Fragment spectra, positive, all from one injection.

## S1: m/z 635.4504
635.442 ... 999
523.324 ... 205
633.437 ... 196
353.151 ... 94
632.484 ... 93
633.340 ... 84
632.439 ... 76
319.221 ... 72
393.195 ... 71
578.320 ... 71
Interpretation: No annotation. tR 13.9 min.

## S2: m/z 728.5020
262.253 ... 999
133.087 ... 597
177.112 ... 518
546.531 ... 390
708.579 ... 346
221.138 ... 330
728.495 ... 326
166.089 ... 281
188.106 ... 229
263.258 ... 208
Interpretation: No confident match or formula. tR 19.1 min.

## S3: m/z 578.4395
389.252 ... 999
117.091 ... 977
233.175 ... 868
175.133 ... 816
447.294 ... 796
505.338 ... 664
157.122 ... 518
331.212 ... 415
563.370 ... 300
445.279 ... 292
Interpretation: Formula candidates: C34H60NO6+, score 0.26. tR 12.2 min.

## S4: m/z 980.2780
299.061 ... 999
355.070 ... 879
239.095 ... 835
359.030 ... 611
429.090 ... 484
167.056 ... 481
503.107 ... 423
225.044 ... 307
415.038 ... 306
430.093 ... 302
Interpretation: Likely siloxane background ion. A better scan would help confirm this. (p = 0.91). tR 13.1 min.

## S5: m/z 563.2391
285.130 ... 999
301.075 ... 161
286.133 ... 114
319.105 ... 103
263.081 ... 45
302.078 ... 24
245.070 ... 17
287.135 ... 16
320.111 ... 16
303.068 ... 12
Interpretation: Formula candidates: C29H40O9P+, score 0.10. tR 8.9 min.

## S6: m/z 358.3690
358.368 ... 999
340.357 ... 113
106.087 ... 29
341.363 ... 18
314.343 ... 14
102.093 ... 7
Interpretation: Composition C22H48NO2+; not identified further. A better scan would help confirm this. (p = 0.98). tR 10.3 min.
Peaks: m/z 314.343 C20H44NO+ (loss of C2H4O); m/z 340.357 C22H46NO+ (loss of H2O); m/z 358.368 C22H48NO2+ (precursor)

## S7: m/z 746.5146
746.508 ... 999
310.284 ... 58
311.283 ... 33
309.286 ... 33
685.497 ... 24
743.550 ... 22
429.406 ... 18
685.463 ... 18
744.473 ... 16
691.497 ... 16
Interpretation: Not annotated. tR 12.7 min.

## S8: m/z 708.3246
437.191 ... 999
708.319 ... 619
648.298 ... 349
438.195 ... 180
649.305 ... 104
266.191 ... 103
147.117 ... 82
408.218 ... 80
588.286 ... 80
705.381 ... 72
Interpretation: Precursor loses C2H4O2 to 648.298. Formula candidates: C35H50NO14+, score 0.14. tR 10.5 min.

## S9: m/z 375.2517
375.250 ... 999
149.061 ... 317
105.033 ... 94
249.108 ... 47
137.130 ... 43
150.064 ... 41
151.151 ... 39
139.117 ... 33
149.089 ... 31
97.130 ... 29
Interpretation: No confident match or formula. tR 11.6 min.

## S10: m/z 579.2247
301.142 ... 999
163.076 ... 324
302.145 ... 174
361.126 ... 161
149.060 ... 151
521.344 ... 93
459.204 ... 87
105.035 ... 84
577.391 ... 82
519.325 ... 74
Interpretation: Best ion formula, uncertain: C32H35O10+. This ion alone may not settle the call. (p = 0.71). tR 11.3 min.
Peaks: m/z 105.035 C7H5O+; m/z 149.060 C9H9O2+; m/z 163.076 C10H11O2+; m/z 301.142 C18H21O4+; m/z 361.126 C19H21O7+; m/z 459.204 C25H31O8+ (loss of C7H4O2)

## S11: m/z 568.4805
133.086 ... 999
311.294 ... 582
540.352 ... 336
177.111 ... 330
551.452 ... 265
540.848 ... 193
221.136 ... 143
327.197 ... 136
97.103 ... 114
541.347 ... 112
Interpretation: Precursor loses NH3 to 551.452. Small ions: 97.103 C7H13+. tR 13.3 min.

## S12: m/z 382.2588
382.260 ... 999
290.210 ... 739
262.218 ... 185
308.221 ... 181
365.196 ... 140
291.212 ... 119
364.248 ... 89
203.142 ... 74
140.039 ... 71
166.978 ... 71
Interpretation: Best ion formula, uncertain: C21H36NO5+. (p = 0.83). tR 8.7 min.
Candidates for C21H35NO5 [M+H]+, with the chance of each: 2,3-dihydroxypropyl 4-(11-hydroxyundecylamino)benzoate, O=C(OCC(O)CO)c1ccc(NCCCCCCCCCCCO)cc1 0.38; not listed 0.62
Peaks: m/z 203.142 C14H19O+ (loss of C7H17NO4); m/z 262.218 C17H28NO+ (loss of C4H8O4); m/z 290.210 C18H28NO2+ (loss of C3H8O3); m/z 308.221 C18H30NO3+ (loss of C3H6O2); m/z 364.248 C21H34NO4+ (loss of H2O); m/z 382.260 C21H36NO5+ (precursor)

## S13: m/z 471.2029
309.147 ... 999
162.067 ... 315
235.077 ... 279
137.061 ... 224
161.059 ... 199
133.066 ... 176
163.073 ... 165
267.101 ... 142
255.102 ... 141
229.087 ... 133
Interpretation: Best ion formula, uncertain: C26H31O8+. (p = 0.75). tR 9.5 min.
Peaks: m/z 133.066 C9H9O+; m/z 137.061 C8H9O2+; m/z 161.059 C10H9O2+; m/z 229.087 C14H13O3+; m/z 235.077 C16H11O2+; m/z 255.102 C16H15O3+; m/z 267.101 C17H15O3+; m/z 309.147 C20H21O3+ (loss of C6H10O5)

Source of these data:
Organism listed for the study: Colostethus panamansis
Acquired on: maXis
Setting: dorsal skin
Medium: R2A broth
Extract: ethyl acetate
Title: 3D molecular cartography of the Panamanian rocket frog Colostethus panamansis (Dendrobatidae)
